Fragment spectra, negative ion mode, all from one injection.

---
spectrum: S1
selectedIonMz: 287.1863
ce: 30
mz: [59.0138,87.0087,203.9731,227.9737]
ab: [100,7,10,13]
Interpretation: Tentative composition C15H27O5-. This ion alone may not settle the call. Estimated probability 0.78. The spectrum may be mixed. It comes off at 782 s.
Assigned peaks: 87.0087 = C3H3O3-; 59.0138 = C2H3O2-

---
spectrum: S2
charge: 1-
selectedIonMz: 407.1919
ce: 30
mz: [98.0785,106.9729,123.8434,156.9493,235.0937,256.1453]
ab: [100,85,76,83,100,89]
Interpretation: Tentative composition C18H31O10-. This scan alone may not settle the call. Much of the strong signal is not assigned to this ion. It comes off at 782 s.

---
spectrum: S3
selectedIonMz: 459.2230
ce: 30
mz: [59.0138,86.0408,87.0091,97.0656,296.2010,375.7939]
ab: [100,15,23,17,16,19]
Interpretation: Tentative composition C22H35O10-. This scan alone may not settle the call. Estimated probability 0.69. The spectrum may be mixed. It comes off at 782 s.
Assigned peaks: 97.0656 = C6H9O-; 87.0091 = C3H3O3-; 59.0138 = C2H3O2-

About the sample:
Organism: Caenorhabditis elegans
MS platform: Thermo Orbitrap ID-X Tribrid
Study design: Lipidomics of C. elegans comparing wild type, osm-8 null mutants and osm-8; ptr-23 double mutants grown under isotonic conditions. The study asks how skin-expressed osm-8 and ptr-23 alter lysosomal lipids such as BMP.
Run details: genotype: wild type; time: day 1 adult; method: negative mode lipidomics, C18; material: whole worms (day 1 adults); medium: NGM plates with OP50, 51 mM NaCl
Dataset: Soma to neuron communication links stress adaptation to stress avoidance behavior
